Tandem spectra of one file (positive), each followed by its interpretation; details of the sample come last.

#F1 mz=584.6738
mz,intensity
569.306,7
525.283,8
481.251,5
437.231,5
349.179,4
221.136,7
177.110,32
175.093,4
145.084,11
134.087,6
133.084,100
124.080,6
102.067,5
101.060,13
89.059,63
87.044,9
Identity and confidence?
Small ions: 89.059 C4H9O2+, 87.044 C4H7O2+. Often a marker: 89.059 (polyethylene glycol unit); isomers are possible. Eluted at 281 s.

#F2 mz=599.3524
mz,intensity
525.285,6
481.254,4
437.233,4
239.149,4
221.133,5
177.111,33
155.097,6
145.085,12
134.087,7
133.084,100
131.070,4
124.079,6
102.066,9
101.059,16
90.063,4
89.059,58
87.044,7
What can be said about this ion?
Small ions: 102.066 C3H8N3O+, 89.059 C4H9O2+, 87.044 C4H7O2+. Often a marker: 89.059 (polyethylene glycol unit); isomers are possible. Eluted at 283 s.

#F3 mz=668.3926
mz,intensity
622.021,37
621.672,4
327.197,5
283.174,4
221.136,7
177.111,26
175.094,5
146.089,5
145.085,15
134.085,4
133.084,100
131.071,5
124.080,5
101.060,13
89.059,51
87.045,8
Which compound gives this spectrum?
Small ions: 101.060 C5H9O2+, 89.059 C4H9O2+, 87.045 C4H7O2+. Often a marker: 89.059 (polyethylene glycol unit); isomers are possible. Eluted at 283 s.

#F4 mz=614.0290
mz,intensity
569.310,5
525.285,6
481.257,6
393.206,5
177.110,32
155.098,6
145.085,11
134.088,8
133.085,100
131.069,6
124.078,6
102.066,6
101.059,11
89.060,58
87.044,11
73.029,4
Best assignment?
Small ions: 89.060 C4H9O2+, 87.044 C4H7O2+. Often a marker: 89.060 (polyethylene glycol unit); isomers are possible. Eluted at 284 s.

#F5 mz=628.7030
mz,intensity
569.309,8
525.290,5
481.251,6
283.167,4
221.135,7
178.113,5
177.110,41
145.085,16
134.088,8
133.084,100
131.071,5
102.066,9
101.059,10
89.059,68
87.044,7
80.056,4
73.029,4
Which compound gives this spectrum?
Small ions: 131.071 C6H11O3+, 102.066 C3H8N3O+, 89.059 C4H9O2+, 87.044 C4H7O2+. Often a marker: 89.059 (polyethylene glycol unit); isomers are possible. Eluted at 286 s.

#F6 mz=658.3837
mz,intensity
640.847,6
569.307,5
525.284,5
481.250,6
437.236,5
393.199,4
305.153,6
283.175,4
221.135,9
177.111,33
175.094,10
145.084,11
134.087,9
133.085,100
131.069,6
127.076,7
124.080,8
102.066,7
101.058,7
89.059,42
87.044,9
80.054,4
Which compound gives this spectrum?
Small ions: 127.076 C7H11O2+, 89.059 C4H9O2+, 87.044 C4H7O2+. Often a marker: 89.059 (polyethylene glycol unit); isomers are possible. Eluted at 289 s.

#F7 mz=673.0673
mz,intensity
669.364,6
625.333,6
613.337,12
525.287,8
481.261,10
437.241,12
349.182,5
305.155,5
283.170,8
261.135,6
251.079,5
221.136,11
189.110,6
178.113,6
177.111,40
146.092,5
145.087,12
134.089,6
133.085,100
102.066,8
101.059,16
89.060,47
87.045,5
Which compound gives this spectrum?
Small ions: 102.066 C3H8N3O+, 89.060 C4H9O2+, 87.045 C4H7O2+. Often a marker: 89.060 (polyethylene glycol unit); isomers are possible. Eluted at 290 s.

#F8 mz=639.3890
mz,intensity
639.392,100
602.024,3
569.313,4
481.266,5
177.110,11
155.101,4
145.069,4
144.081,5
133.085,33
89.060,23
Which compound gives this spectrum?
Small ions: 144.081 C10H10N+, 89.060 C4H9O2+. Often a marker: 89.060 (polyethylene glycol unit); isomers are possible. Eluted at 293 s.

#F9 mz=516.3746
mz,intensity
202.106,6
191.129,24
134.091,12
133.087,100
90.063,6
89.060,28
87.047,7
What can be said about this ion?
Ion formula probably C24H54NO10+. Class: Organooxygen compounds. (p = 0.75). Eluted at 298 s.
Structure candidates for C24H50O10 [M+NH4]+, most likely first: CC(CO)OCC(C)OCC(C)OCC(C)OCC(C)OCC(C)OCCOCCOCCO (in silico): 15%; other: 85%
Peak formulas, by exact mass: 89.060 = C4H9O2+; 191.129 = C9H19O4+

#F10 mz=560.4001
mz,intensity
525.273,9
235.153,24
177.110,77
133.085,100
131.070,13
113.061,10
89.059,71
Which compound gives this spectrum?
Ion C26H58NO11+, likely [M+NH4]+ of C26H54O11; structure open. (p = 0.77). Eluted at 301 s.
Structure candidates for C26H54O11 [M+NH4]+, most likely first: CC(CO)OCC(C)OCC(C)OCC(C)OCC(C)OCC(C)OCCOCCOCCOCCO (in silico): 12%; CC(O)COC(C)COC(C)COC(C)COC(C)COC(C)COCCOCCOCCOCCO (in silico): 4%; other: 84%
Peak formulas, by exact mass: 89.059 = C4H9O2+; 113.061 = C6H9O2+; 131.070 = C6H11O3+; 235.153 = C11H23O5+

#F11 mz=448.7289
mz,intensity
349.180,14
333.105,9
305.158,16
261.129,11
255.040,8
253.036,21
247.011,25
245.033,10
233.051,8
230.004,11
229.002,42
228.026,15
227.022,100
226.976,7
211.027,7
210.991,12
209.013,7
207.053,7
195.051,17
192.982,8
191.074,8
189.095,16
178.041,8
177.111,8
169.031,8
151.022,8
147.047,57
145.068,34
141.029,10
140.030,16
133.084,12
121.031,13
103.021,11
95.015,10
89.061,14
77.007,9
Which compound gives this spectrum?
Small ions: 141.029 C5H5N2O3+, 89.061 C4H9O2+. Eluted at 313 s.

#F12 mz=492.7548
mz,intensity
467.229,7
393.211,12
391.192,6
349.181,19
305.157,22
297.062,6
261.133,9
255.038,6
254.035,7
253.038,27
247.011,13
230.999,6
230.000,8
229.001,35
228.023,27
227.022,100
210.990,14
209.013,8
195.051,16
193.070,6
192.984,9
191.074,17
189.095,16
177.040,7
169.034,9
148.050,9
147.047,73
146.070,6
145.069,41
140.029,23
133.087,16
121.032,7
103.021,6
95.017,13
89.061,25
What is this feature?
Small ions: 89.061 C4H9O2+. Often a marker: 89.061 (polyethylene glycol unit); isomers are possible. Eluted at 315 s.

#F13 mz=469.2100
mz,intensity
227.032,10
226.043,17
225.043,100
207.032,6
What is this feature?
Ion formula probably C24H29N4O6+. This spectrum alone may not be enough to confirm it. (p = 0.54). Eluted at 320 s.
Structure candidates for C24H28N4O6 [M+H]+, most likely first: CC(O)C(NC(=O)C(N)Cc1c[nH]c2ccccc12)C(=O)NC(Cc1ccc(O)cc1)C(=O)O: 33%; other: 67%
Peak formulas, by exact mass: 225.043 = C13H7NO3+•

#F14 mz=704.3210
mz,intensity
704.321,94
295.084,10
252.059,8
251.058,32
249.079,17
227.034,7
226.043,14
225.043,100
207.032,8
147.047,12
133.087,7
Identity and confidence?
Reads as siloxane background ion. (p = 0.95). Eluted at 329 s.

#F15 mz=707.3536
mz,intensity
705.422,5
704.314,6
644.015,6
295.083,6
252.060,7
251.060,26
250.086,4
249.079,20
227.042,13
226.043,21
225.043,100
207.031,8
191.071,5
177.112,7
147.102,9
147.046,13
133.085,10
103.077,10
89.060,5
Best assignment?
Reads as siloxane background ion. (p = 0.95). Eluted at 331 s.

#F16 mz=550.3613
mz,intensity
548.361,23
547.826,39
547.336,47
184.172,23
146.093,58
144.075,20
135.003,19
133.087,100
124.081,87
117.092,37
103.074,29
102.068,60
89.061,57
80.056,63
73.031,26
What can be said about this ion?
Small ions: 117.092 C6H13O2+. Eluted at 344 s.

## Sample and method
Source given for the study: food metagenome
Acquired on: maXis
Preparation in this study: Standard ethanol extraction of liquid foods; C18 reversed-phase UHPLC on a Bruker maXis Impact, positive polarity data-dependent MS/MS.
Sample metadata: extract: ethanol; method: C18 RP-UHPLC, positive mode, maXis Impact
Dataset: GFOP - Food - Plate8 normalLQ
Tags: Global FoodOmics, GFOP, food, beverage, liquid, metabolome
